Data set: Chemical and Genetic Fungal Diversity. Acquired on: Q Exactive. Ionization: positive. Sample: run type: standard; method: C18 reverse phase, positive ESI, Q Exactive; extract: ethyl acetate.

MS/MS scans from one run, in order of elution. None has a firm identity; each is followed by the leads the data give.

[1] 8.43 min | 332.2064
95.0853 | 65 (C7H11+)
107.0856 | 85 (C8H11+)
109.1010 | 93 (C8H13+)
123.0435 | 76 (C7H7O2+)
135.1169 | 94 (C10H15+ (loss of C6H15NO6))
163.1480 | 88 (C12H19+ (loss of C4H11NO6))
182.0443 | 59 (C8H8NO4+ (loss of C8H22O2))
188.0550 | 66 (C7H10NO5+ (loss of C9H20O))
287.0552 | 100
304.1896 | 68
Best ion formula, uncertain: C16H30NO6+. This spectrum alone may not be enough to confirm it.

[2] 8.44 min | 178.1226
58.0653 | 15 (C3H8N+ (loss of C8H8O))
88.0215 | 5
91.0540 | 6 (C7H7+ (loss of C4H9NO))
119.0490 | 31 (C8H7O+ (loss of C3H9N))
136.0756 | 4 (C8H10NO+ (loss of C3H6))
137.0595 | 6
155.9745 | 6
160.0390 | 7
160.0752 | 5
178.1224 | 100 (C11H16NO+ precursor)
C11H16NO+; most likely C11H15NO as [M+H]+. No structure assigned.

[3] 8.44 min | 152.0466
88.0041 | 41
89.0018 | 11
97.0094 | 15
100.0141 | 7
110.0599 | 5
111.0200 | 100 (C4H8KO+ (loss of C2H3N))
112.0177 | 26
115.9638 | 9
133.9744 | 6
138.9799 | 5
Best ion formula, uncertain: C6H11KNO+. Another ion of the same compound would help confirm this.

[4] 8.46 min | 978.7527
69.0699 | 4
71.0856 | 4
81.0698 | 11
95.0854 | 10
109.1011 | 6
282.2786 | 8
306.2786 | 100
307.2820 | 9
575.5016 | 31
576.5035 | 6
By mass alone: 109.1011 C8H13+, 95.0854 C7H11+, 81.0698 C6H9+.

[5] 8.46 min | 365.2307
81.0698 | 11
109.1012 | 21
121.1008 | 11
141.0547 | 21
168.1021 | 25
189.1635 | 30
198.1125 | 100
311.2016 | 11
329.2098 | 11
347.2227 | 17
C21H33O5+; most likely C21H32O5 as [M+H]+. No structure assigned.

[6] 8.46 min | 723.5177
57.0701 | 44 (C4H9+)
71.0855 | 37 (C5H11+)
81.0700 | 18 (C6H9+)
83.0855 | 19 (C6H11+)
85.1009 | 21 (C6H13+)
95.0853 | 39 (C7H11+)
306.2790 | 100
308.2941 | 30
313.2731 | 79 (C19H37O3+)
551.5042 | 66 (C35H67O4+ (loss of C3H9O6P))
Best ion formula, uncertain: C38H76O10P+. Class: Glycerophospholipids.

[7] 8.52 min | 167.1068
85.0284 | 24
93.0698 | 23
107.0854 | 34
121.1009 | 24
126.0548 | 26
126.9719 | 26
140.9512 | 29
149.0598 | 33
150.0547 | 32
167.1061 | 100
Losses from the precursor: CH2O2 to 121.1009, C2H4O2 to 107.0854. By mass alone: 121.1009 C9H13+, 107.0854 C8H11+, 93.0698 C7H9+, 85.0284 C4H5O2+.

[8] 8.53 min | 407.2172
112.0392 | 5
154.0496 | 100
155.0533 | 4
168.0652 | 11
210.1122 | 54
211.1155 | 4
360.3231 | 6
Ranked ion formulas (unconfirmed): C21H31N2O6+ (score 0.55, explains 77%). If C21H31N2O6+: fragments: 210.1122 C11H16NO3+, 168.0652 C8H10NO3+, 154.0496 C7H8NO3+, 112.0392 C5H6NO2+.
